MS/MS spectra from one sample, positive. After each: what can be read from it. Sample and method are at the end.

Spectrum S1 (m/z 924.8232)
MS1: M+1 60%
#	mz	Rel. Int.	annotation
1	64.9338	0.087
2	67.0554	0.123	C5H7+
3	69.0707	0.290	C5H9+
4	71.0864	0.397	C5H11+
5	81.0342	0.243	C5H5O+
6	81.0705	0.340	C6H9+
7	83.0497	0.180	C5H7O+
8	83.0863	0.213	C6H11+
9	85.0171	0.108
10	85.1017	0.444	C6H13+
11	95.0495	0.309	C6H7O+
12	95.0861	0.658	C7H11+
13	97.1015	0.249	C7H13+
14	109.1013	0.324	C8H13+
15	111.0442	1.000	C6H7O2+
16	184.0726	0.174
17	216.8338	0.111
18	579.5349	0.213
19	623.5286	0.127	C38H71O6+
20	922.0204	0.139
Assignment: Ion C56H110NO8+, likely [M+NH4]+ of C56H106O8; structure open. Estimated probability 0.86. RT = 11.7 min Collision energy 30.

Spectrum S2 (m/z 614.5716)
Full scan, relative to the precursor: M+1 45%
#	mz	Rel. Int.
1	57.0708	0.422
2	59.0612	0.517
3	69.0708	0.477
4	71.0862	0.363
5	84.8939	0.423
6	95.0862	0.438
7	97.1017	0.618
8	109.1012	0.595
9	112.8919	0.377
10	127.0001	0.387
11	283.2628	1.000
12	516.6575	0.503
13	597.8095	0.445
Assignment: Best ion formula, uncertain: C37H76NO5+. A better scan would help confirm this. RT = 11.4 min Collision energy 30.

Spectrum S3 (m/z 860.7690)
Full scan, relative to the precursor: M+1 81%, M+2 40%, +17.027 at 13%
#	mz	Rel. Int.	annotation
1	69.0706	0.391	C5H9+
2	71.0862	0.296	C5H11+
3	81.0703	1.000	C6H9+
4	92.0768	0.476
5	95.0861	0.891	C7H11+
6	97.1014	0.488	C7H13+
7	116.9863	0.337
8	121.1011	0.664	C9H13+
9	135.1170	0.790	C10H15+
10	175.9332	0.364
11	339.2909	0.430	C21H39O3+
12	618.2560	0.383
Assignment: Best ion formula, uncertain: C54H102NO6+. RT = 11.7 min Collision energy 30.

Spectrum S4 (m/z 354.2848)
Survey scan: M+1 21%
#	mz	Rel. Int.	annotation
1	59.0501	0.173	C3H7O+
2	59.0612	0.069
3	62.0574	0.068
4	78.0274	0.066
5	87.0446	0.160	C4H7O2+
6	92.0742	0.171
7	92.0801	0.123
8	95.0855	0.075	C7H11+
9	103.0759	1.000	C5H11O2+
10	104.0782	0.096
11	194.0910	0.087
Assignment: Ion C17H40NO6+, likely [M+NH4]+ of C17H36O6; structure open. Likely class: Organooxygen compounds. A better scan would help confirm this. Estimated probability 0.88. RT = 11.7 min Collision energy 30.
Possible structures for C17H36O6 [M+NH4]+ (probability): CCCCOCCOCCOCOCCOCCOCCCC (0.38) | something else (0.62)

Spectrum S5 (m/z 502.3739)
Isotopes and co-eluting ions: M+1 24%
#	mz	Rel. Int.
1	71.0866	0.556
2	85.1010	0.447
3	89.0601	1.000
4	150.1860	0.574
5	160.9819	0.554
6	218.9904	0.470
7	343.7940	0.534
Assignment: Best ion formula, uncertain: C27H52NO7+. RT = 11.7 min Collision energy 30.

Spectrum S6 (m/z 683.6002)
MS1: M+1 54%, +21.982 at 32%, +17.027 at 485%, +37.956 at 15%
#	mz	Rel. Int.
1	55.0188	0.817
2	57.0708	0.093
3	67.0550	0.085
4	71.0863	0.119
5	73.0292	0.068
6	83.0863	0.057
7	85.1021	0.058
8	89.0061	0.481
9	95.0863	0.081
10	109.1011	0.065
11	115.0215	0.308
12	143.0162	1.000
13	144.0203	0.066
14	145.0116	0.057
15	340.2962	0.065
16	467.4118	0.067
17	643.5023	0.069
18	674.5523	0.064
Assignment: Small ions: 109.1011 C8H13+, 95.0863 C7H11+, 85.1021 C6H13+, 83.0863 C6H11+, 73.0292 C3H5O2+, 71.0863 C5H11+, 67.0550 C5H7+. No formula scored well. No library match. RT = 11.6 min Collision energy 30.

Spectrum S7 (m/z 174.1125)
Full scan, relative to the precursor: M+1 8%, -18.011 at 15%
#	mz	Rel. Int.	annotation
1	58.0660	0.096	C3H8N+ (loss of C5H8O3)
2	71.0500	0.147	C4H7O+ (loss of C4H9NO2)
3	72.0451	0.333	C3H6NO+ (loss of C5H10O2)
4	72.0815	0.311	C4H10N+ (loss of C4H6O3)
5	73.0292	0.160	C3H5O2+ (loss of C5H11NO)
6	76.0401	0.137	C2H6NO2+ (loss of C6H10O)
7	83.0862	0.134	C6H11+ (loss of C2H5NO3)
8	86.0970	0.286	C5H12N+ (loss of C3H4O3)
9	89.0715	0.230
10	97.0890	0.094
11	111.0919	0.375
12	111.1000	0.178
13	112.0761	0.139	C6H10NO+ (loss of C2H6O2)
14	112.0959	0.095
15	113.0711	0.144
16	113.0959	0.104	C7H13O+ (loss of CH3NO2)
17	113.1078	0.241
18	114.0917	1.000	C6H12NO+ (loss of C2H4O2)
19	115.0507	0.167
20	116.1071	0.090	C6H14NO+ (loss of C2H2O2)
21	124.1203	0.328
22	132.1023	0.348	C6H14NO2+ (loss of C2H2O)
23	132.1381	0.194
24	135.0838	0.111
25	142.1308	0.355
26	171.1574	0.413
27	171.1725	0.106
28	174.1131	0.154	C8H16NO3+ (precursor)
Assignment: Ion C8H16NO3+, likely [M+H]+ of C8H15NO3; structure open. Estimated probability 0.79. RT = 11.4 min Collision energy 30.

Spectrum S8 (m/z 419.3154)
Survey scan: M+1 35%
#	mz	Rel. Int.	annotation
1	50.9452	0.160
2	57.0708	0.456	C4H9+
3	59.0613	0.344
4	71.0862	0.448	C5H11+
5	82.0582	0.162
6	85.1017	0.260	C6H13+
7	102.0404	0.173
8	119.0492	0.307	C8H7O+
9	149.0234	0.420	C8H5O3+
10	164.9492	0.193
11	171.1382	1.000	C10H19O2+
12	212.2150	0.184
13	247.1836	0.218
14	268.3149	0.219
Assignment: Ion C26H43O4+, likely [M+H]+ of C26H42O4; structure open. Likely class: Benzene and substituted derivatives. Estimated probability 0.81. RT = 11.5 min Collision energy 30.
Possible structures for C26H42O4 [M+H]+ (probability): Diisononyl phthalate, CC(C)CCCCCCOC(=O)c1ccccc1C(=O)OCCCCCCC(C)C (0.25) | Octyl decyl phthalate, CCCCCCCCCCOC(=O)c1ccccc1C(=O)OCCCCCCCC (0.14) | Maxacalcitol, C=C1C(=CC=C2CCCC3(C)C2CCC3C(C)OCCC(C)(C)O)CC(O)CC1O (0.11) | Dinonyl phthalate, CCCCCCCCCOC(=O)c1ccccc1C(=O)OCCCCCCCCC (0.07) | Bis(3,5,5-trimethylhexyl) phthalate, CC(CCOC(=O)c1ccccc1C(=O)OCCC(C)CC(C)(C)C)CC(C)(C)C (0.03) | something else (0.40)

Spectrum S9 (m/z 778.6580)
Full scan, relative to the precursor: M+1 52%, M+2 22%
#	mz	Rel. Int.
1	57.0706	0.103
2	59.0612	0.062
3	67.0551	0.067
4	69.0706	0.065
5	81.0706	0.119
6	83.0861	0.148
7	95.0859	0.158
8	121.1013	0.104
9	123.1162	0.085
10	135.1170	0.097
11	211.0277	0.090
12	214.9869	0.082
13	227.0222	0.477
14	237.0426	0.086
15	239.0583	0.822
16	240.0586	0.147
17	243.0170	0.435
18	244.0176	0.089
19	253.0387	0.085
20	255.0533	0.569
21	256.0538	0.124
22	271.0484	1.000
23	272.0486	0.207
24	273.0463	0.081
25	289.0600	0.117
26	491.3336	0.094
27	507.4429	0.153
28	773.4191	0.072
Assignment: Small ions: 135.1170 C10H15+, 121.1013 C9H13+, 95.0859 C7H11+, 83.0861 C6H11+, 81.0706 C6H9+, 69.0706 C5H9+, 67.0551 C5H7+, 59.0612 C2H7N2+, 57.0706 C4H9+. No formula scored well. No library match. RT = 11.4 min Collision energy 30.

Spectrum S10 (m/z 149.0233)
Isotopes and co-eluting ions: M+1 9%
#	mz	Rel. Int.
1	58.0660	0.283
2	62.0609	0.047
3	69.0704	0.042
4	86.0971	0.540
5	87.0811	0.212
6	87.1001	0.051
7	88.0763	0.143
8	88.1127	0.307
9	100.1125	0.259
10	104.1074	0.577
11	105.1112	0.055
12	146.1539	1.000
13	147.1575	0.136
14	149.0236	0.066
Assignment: No formula scored well. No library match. RT = 11.7 min Collision energy 30.

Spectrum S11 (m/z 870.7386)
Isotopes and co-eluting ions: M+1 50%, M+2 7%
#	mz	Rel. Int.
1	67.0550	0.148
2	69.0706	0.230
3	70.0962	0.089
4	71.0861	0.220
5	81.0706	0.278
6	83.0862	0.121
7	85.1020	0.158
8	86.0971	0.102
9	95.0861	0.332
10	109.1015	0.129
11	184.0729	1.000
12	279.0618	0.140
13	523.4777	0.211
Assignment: Small ions: 109.1015 C8H13+, 95.0861 C7H11+, 86.0971 C5H12N+, 85.1020 C6H13+, 83.0862 C6H11+, 81.0706 C6H9+, 71.0861 C5H11+, 69.0706 C5H9+, 67.0550 C5H7+. No formula scored well. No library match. RT = 11.4 min Collision energy 30.

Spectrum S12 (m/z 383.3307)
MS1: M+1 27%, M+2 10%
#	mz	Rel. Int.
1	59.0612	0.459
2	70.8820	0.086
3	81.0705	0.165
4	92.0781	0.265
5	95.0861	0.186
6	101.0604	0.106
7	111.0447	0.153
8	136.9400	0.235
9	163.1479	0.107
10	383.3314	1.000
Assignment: The ion is C27H43O+. A better scan would help confirm this. RT = 11.4 min Collision energy 30.

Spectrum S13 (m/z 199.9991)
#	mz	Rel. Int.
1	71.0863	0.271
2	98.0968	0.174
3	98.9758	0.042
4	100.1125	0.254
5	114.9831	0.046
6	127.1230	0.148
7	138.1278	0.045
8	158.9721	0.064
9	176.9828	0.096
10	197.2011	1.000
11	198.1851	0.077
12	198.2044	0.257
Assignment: No formula scored well. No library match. The spectrum may be mixed. RT = 11.4 min Collision energy 30.

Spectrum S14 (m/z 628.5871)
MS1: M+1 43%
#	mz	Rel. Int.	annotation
1	55.0551	0.326	C4H7+
2	57.0708	0.875	C4H9+
3	59.0610	0.333
4	67.0550	0.507	C5H7+
5	69.0705	0.686	C5H9+
6	71.0864	0.523	C5H11+
7	81.0706	0.315	C6H9+
8	83.0861	0.555	C6H11+
9	92.0761	0.499
10	95.0860	1.000	C7H11+
11	97.1013	0.418	C7H13+
12	101.0602	0.885	C5H9O2+
13	109.1014	0.473	C8H13+
14	146.0062	0.308
15	314.7626	0.345
16	353.3376	0.342
Assignment: Best ion formula, uncertain: C38H78NO5+. RT = 11.5 min Collision energy 30.

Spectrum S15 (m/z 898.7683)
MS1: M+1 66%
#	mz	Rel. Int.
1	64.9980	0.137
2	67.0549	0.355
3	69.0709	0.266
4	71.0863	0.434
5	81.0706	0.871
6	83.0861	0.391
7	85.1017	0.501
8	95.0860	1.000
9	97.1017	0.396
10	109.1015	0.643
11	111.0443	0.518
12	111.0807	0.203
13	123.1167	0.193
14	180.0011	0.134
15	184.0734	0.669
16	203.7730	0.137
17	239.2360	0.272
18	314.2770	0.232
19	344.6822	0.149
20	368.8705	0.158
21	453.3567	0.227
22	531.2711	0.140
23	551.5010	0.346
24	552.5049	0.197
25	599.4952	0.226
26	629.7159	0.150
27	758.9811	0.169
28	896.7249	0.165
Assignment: Small ions: 111.0807 C7H11O+, 111.0443 C6H7O2+, 109.1015 C8H13+, 97.1017 C7H13+, 95.0860 C7H11+, 85.1017 C6H13+, 83.0861 C6H11+, 81.0706 C6H9+, 71.0863 C5H11+, 67.0549 C5H7+. No formula scored well. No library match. RT = 11.5 min Collision energy 30.

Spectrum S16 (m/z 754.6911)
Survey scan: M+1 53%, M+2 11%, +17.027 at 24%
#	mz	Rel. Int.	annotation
1	57.0707	0.890	C4H9+
2	59.0611	0.482
3	71.0865	0.642	C5H11+
4	81.0708	0.837	C6H9+
5	85.1013	0.495	C6H13+
6	95.0860	1.000	C7H11+
7	109.1015	0.890	C8H13+
8	380.4365	0.520
9	509.4532	0.985
10	518.1467	0.530
Assignment: Ion C46H92NO6+, likely [M+NH4]+ of C46H88O6; structure open. Likely class: Glycerolipids. Estimated probability 0.86. RT = 11.6 min Collision energy 30.

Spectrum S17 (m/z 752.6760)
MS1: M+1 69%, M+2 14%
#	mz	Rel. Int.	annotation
1	57.0707	0.437	C4H9+
2	59.0613	1.000
3	67.0552	0.248	C5H7+
4	69.0708	0.454	C5H9+
5	71.0862	0.446	C5H11+
6	81.0705	0.650	C6H9+
7	83.0863	0.427	C6H11+
8	88.1126	0.841
9	90.0672	0.244
10	92.0745	0.536
11	92.0801	0.584
12	95.0860	0.610	C7H11+
13	97.1020	0.375	C7H13+
14	102.9208	0.280
15	109.1016	0.445	C8H13+
16	121.1014	0.342	C9H13+
17	123.1171	0.334	C9H15+
18	132.9347	0.264
19	135.1165	0.311	C10H15+
20	339.2888	0.381
21	451.4136	0.305
22	471.3633	0.273
23	481.4242	0.619
24	521.4557	0.319
25	522.0519	0.288
Assignment: The ion is C46H90NO6+. Likely class: Glycerolipids. Estimated probability 0.95. RT = 11.4 min Collision energy 30.

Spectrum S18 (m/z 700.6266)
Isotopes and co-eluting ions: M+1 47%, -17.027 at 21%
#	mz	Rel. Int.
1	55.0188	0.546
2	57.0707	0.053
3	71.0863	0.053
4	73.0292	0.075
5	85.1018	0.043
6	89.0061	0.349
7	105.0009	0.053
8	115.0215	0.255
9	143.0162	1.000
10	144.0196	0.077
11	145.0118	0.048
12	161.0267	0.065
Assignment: Small ions: 73.0292 C3H5O2+, 71.0863 C5H11+, 57.0707 C4H9+. No formula scored well. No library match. RT = 11.6 min Collision energy 30.

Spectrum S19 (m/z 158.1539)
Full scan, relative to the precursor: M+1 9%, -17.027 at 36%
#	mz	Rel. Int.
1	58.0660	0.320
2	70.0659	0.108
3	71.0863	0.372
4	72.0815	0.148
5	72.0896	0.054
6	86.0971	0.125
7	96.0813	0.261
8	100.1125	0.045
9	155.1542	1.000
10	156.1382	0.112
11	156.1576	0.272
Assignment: Ion C9H20NO+, likely [M+H]+ of C9H19NO; structure open. RT = 11.6 min Collision energy 30.

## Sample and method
Sample origin: Homo sapiens
Instrument: Thermo Q Exactive Orbitrap
Material: cultured cells
Strain: mobilized peripheral blood CD34+ cells
Sample metadata: chromatography: Reversed phase; ACQUITY UPLC HSS T3 (150 x 2.1mm,1.8um); group: mPB-CD34+
Study: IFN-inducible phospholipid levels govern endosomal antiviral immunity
